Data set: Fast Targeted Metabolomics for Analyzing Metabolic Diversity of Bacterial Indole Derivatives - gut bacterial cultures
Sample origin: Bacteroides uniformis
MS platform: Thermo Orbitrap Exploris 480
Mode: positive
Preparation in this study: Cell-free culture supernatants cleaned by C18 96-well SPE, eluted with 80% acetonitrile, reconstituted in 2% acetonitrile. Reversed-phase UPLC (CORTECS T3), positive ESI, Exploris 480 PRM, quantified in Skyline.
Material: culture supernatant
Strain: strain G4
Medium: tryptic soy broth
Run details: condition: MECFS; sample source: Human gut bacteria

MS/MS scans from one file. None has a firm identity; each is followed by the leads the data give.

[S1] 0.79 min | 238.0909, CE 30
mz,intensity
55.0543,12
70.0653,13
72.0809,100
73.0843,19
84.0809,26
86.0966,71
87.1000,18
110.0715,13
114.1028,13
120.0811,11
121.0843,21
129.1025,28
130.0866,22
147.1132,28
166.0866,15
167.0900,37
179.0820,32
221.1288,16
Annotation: Ion formula probably C11H13N2O4+. The selected precursor is its M+1 isotope peak.

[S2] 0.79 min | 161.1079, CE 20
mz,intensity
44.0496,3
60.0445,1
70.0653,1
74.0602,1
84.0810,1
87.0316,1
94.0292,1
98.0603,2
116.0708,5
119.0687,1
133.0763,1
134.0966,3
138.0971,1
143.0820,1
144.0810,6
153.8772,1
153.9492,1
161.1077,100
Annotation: C10H13N2+; most likely C10H12N2 as [M+H]+. No structure assigned.
Peak formulas, by exact mass: 44.0496 C2H6N+; 70.0653 C4H8N+ (C6H5N lost); 84.0810 C5H10N+ (C5H3N lost); 133.0763 C8H9N2+ (C2H4 lost); 134.0966 C9H12N+ (HCN lost); 144.0810 C10H10N+ (NH3 lost); 161.1077 precursor
Ranked candidates for C10H12N2 [M+H]+: Anatabine, C1=CCC(c2cccnc2)NC1, p=22%; Tryptamine, NCCc1c[nH]c2ccccc12, p=8%; 4,12-diazatricyclo[7.2.1.02,7]dodeca-2(7),3,5-triene, c1cc2c(cn1)C1CCC(C2)N1, p=5%; (2-methyl-3H-indol-5-yl)methanamine, CC1=Nc2ccc(CN)cc2C1, p=3%; none of these, p=62%

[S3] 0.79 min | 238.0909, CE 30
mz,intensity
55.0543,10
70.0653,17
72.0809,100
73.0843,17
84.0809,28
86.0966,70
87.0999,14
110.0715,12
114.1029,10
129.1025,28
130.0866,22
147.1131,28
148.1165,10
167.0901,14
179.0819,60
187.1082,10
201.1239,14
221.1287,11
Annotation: Small ions: 130.0866 C6H12NO2+, 114.1029 C5H12N3+, 110.0715 C5H8N3+, 86.0966 C5H12N+, 84.0809 C5H10N+, 72.0809 C4H10N+, 70.0653 C4H8N+, 55.0543 C4H7+. Commonly read as 86.0966 (leucine or isoleucine immonium), 84.0809 (lysine or pipecolate immonium), 70.0653 (proline immonium), though other structures fit.

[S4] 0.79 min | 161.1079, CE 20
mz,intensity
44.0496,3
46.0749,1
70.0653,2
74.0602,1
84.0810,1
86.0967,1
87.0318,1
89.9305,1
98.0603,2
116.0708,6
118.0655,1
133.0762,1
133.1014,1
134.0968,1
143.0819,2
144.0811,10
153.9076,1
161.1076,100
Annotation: C10H13N2+; most likely C10H12N2 as [M+H]+. No structure assigned.
Peak formulas, by exact mass: 44.0496 C2H6N+; 70.0653 C4H8N+ (C6H5N lost); 84.0810 C5H10N+ (C5H3N lost); 118.0655 C8H8N+ (C2H5N lost); 133.0762 C8H9N2+ (C2H4 lost); 134.0968 C9H12N+ (HCN lost); 144.0811 C10H10N+ (NH3 lost); 161.1076 precursor
Ranked candidates for C10H12N2 [M+H]+: Anatabine, C1=CCC(c2cccnc2)NC1, p=18%; Tryptamine, NCCc1c[nH]c2ccccc12, p=8%; 3,12-diazatricyclo[7.2.1.02,7]dodeca-2(7),3,5-triene, c1cnc2c(c1)CC1CCC2N1, p=6%; 4-methyl-4,5-dihydro-1H-1,3-benzodiazepine, CC1Cc2ccccc2NC=N1, p=4%; none of these, p=64%

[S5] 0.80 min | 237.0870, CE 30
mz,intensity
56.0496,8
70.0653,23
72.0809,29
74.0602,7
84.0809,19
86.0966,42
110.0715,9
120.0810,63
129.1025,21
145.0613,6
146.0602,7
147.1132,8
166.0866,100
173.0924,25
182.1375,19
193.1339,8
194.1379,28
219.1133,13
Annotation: C11H13N2O4+; most likely C11H12N2O4 as [M+H]+. No structure assigned. Likely class: Carboxylic acids and derivatives.
Peak formulas, by exact mass: 56.0496 C3H6N+; 70.0653 C4H8N+; 74.0602 C3H8NO+; 84.0809 C5H10N+; 120.0810 C8H10N+; 145.0613 C5H9N2O3+ (C6H4O lost); 146.0602 C9H8NO+ (C2H5NO3 lost); 166.0866 C9H12NO2+ (C2HNO2 lost)
Ranked candidates for C11H12N2O4 [M+H]+: NC(=O)C(=O)NC(Cc1ccccc1)C(=O)O (in silico), p=18%; none of these, p=82%

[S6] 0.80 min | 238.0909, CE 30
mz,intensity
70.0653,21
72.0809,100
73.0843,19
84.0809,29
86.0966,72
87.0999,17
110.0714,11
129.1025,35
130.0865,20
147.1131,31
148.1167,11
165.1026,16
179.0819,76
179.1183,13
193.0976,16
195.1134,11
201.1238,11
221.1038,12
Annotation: Ion formula probably C11H13N2O4+. The selected precursor is its M+1 isotope peak.

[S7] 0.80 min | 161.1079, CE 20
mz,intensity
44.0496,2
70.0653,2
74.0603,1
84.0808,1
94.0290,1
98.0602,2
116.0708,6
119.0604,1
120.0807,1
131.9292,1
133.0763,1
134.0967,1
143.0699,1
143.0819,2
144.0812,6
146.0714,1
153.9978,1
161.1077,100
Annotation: Ion formula probably C10H13N2+.
Peak formulas, by exact mass: 44.0496 C2H6N+; 70.0653 C4H8N+ (C6H5N lost); 84.0808 C5H10N+ (C5H3N lost); 119.0604 C7H7N2+ (C3H6 lost); 120.0807 C8H10N+ (C2H3N lost); 133.0763 C8H9N2+ (C2H4 lost); 134.0967 C9H12N+ (HCN lost); 144.0812 C10H10N+ (NH3 lost); 161.1077 precursor
Ranked candidates for C10H12N2 [M+H]+: Tryptamine, NCCc1c[nH]c2ccccc12, p=17%; Anatabine, C1=CCC(c2cccnc2)NC1, p=5%; (3-methyl-1H-indol-2-yl)methanamine, Cc1c(CN)[nH]c2ccccc12, p=5%; none of these, p=73%

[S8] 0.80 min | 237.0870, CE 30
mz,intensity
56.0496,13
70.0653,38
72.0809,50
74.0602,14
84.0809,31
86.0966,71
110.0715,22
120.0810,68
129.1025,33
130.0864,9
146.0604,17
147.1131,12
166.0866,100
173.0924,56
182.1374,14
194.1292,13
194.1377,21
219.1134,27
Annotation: Ion formula probably C11H13N2O4+.

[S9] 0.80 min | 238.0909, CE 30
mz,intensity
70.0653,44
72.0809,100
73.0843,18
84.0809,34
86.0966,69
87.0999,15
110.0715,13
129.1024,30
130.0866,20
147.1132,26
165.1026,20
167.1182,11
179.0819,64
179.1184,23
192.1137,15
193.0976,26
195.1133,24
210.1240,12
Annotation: Ion formula probably C11H13N2O4+. The selected precursor is its M+1 isotope peak.

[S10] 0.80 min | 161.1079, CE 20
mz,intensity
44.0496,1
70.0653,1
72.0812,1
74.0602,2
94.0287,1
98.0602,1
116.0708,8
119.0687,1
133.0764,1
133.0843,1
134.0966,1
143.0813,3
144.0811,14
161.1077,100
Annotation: C10H13N2+; most likely C10H12N2 as [M+H]+. No structure assigned.

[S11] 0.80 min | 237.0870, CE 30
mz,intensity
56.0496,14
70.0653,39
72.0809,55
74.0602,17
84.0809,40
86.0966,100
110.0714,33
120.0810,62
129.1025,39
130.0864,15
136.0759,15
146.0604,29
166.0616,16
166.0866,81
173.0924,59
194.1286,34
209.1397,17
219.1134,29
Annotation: Ion formula probably C11H13N2O4+.

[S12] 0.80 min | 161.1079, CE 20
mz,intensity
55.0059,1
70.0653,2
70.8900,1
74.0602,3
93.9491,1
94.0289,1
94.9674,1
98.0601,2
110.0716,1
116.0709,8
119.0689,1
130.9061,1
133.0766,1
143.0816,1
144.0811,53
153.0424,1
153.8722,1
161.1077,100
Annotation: C10H13N2+; most likely C10H12N2 as [M+H]+. No structure assigned.
Peak formulas, by exact mass: 144.0811 C10H10N+ (NH3 lost); 161.1077 precursor
Ranked candidates for C10H12N2 [M+H]+: Anatabine, C1=CCC(c2cccnc2)NC1, p=22%; Tryptamine, NCCc1c[nH]c2ccccc12, p=8%; 4,12-diazatricyclo[7.2.1.02,7]dodeca-2(7),3,5-triene, c1cc2c(cn1)C1CCC(C2)N1, p=5%; (2-methyl-3H-indol-5-yl)methanamine, CC1=Nc2ccc(CN)cc2C1, p=3%; none of these, p=62%

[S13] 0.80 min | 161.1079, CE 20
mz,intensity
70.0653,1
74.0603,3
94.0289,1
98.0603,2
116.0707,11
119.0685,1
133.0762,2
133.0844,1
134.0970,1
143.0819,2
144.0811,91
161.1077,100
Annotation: C10H13N2+; most likely C10H12N2 as [M+H]+. No structure assigned.
Peak formulas, by exact mass: 144.0811 C10H10N+ (NH3 lost); 161.1077 precursor
Ranked candidates for C10H12N2 [M+H]+: Tryptamine, NCCc1c[nH]c2ccccc12, p=18%; (2-methyl-3H-indol-5-yl)methanamine, CC1=Nc2ccc(CN)cc2C1, p=5%; none of these, p=77%

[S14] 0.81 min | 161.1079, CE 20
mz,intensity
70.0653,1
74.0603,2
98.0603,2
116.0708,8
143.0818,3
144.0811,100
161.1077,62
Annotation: C10H13N2+; most likely C10H12N2 as [M+H]+. No structure assigned.
Peak formulas, by exact mass: 144.0811 C10H10N+ (NH3 lost); 161.1077 precursor
Ranked candidates for C10H12N2 [M+H]+: Tryptamine, NCCc1c[nH]c2ccccc12, p=18%; (2-methyl-3H-indol-5-yl)methanamine, CC1=Nc2ccc(CN)cc2C1, p=5%; none of these, p=77%

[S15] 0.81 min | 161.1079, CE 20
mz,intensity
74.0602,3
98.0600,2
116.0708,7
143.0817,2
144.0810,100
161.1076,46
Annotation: C10H13N2+; most likely C10H12N2 as [M+H]+. No structure assigned.
Peak formulas, by exact mass: 144.0810 C10H10N+ (NH3 lost); 161.1076 precursor
Ranked candidates for C10H12N2 [M+H]+: Tryptamine, NCCc1c[nH]c2ccccc12, p=18%; (2-methyl-3H-indol-5-yl)methanamine, CC1=Nc2ccc(CN)cc2C1, p=5%; none of these, p=77%
